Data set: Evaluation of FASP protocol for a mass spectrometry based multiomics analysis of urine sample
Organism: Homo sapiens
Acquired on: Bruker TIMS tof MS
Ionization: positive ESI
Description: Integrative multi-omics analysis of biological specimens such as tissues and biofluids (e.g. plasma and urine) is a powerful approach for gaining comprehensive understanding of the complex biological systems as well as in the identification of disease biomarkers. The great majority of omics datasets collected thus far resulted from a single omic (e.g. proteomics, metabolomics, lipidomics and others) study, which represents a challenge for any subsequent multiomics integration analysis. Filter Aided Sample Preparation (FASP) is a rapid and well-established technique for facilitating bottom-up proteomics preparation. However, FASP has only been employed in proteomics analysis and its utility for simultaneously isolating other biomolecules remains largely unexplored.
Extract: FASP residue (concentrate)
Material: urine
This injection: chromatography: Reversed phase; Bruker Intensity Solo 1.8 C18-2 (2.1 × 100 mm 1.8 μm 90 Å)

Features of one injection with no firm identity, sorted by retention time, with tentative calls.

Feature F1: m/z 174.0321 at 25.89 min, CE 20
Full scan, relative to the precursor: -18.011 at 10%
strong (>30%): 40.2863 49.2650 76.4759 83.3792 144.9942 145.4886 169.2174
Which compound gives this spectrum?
Likely inorganic or metal-containing ion. A better scan would help confirm this.

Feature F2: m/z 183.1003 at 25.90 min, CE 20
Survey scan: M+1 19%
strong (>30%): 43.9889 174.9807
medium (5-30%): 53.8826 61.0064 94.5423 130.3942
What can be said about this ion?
Ion formula probably C10H15O3+. A better scan would help confirm this. Much of the strong signal is not assigned to this ion.

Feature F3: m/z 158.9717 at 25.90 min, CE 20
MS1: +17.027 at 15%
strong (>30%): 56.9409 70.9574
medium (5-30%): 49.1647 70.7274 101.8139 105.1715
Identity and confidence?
Likely inorganic or metal-containing ion. A better scan would help confirm this.

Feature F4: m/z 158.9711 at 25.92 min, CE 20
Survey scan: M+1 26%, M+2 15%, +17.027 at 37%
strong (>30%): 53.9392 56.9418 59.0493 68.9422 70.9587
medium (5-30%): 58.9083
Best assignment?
Likely inorganic or metal-containing ion.

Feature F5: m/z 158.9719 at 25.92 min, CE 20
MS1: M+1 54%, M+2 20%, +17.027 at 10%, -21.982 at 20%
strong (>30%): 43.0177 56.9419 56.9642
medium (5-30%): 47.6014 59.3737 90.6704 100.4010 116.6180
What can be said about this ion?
Likely inorganic or metal-containing ion. A better scan would help confirm this.

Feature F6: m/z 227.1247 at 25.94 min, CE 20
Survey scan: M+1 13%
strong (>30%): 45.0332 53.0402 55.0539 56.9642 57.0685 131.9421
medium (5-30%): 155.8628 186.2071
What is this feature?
Ion formula probably C12H19O4+. A better scan would help confirm this.
Structure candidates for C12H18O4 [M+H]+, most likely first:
  Dibutyl squarate, CCCCOc1c(OCCCC)c(=O)c1=O 0.13
  none of these 0.87
Assigned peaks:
  45.0332 = C2H5O+
  55.0539 = C4H7+
  57.0685 = C4H9+

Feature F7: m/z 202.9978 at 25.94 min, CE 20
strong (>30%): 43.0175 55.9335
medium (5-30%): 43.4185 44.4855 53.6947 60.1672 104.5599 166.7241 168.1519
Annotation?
Likely inorganic or metal-containing ion. A better scan would help confirm this.

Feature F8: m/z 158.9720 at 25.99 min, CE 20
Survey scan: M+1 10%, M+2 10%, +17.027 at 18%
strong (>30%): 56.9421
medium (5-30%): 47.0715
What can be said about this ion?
Reads as iron adduct ion (FeC4H7O3+). A better scan would help confirm this.

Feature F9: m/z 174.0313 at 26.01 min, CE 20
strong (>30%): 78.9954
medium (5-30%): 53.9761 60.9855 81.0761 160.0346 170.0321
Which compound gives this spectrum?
Ion formula probably C5H8N3O2S+.
Structure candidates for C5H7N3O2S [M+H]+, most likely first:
  Tiazotic acid, Cc1nc(SCC(=O)O)n[nH]1 0.46
  none of these 0.54

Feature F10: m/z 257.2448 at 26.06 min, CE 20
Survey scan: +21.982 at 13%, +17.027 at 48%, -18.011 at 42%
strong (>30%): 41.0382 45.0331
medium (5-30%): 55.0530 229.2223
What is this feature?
Ion formula probably C16H33O2+.
Assigned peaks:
  41.0382 = C3H5+
  45.0331 = C2H5O+
  55.0530 = C4H7+

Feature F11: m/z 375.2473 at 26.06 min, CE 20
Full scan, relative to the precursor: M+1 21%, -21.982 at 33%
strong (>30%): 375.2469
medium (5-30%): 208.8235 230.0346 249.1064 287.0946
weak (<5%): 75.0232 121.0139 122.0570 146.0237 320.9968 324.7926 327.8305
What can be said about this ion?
Ion formula probably C21H36NaO4+. Another ion of the same compound would help confirm this.

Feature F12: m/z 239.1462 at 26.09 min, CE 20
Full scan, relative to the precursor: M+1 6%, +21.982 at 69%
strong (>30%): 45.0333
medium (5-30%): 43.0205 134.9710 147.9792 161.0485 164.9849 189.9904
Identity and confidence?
Ion C10H23O6+, likely [M+H]+ of C10H22O6; structure open. A better scan would help confirm this.
Structure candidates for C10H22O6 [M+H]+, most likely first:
  pentaethylene glycol, OCCOCCOCCOCCOCCO 0.46
  none of these 0.54
Assigned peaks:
  45.0333 = C2H5O+

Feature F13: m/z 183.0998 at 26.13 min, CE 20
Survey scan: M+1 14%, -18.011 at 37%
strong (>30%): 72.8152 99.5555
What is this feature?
Ion formula probably C10H15O3+. A better scan would help confirm this. Much of the strong signal is not assigned to this ion.

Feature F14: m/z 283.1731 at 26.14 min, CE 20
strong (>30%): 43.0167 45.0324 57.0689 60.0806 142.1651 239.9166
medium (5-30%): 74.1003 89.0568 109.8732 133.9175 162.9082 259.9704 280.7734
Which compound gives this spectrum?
Small ions: 60.0806 C3H10N+, 57.0689 C4H9+. Formula: undetermined. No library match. The spectrum may be mixed.

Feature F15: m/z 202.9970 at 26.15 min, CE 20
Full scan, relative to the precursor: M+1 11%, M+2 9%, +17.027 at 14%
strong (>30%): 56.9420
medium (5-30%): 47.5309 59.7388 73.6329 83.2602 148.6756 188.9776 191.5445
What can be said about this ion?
Likely inorganic or metal-containing ion. A better scan would help confirm this.

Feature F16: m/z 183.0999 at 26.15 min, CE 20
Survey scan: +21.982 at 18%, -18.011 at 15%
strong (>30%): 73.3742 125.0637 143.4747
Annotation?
Ion formula probably C10H15O3+. A better scan would help confirm this. Much of the strong signal is not assigned to this ion.
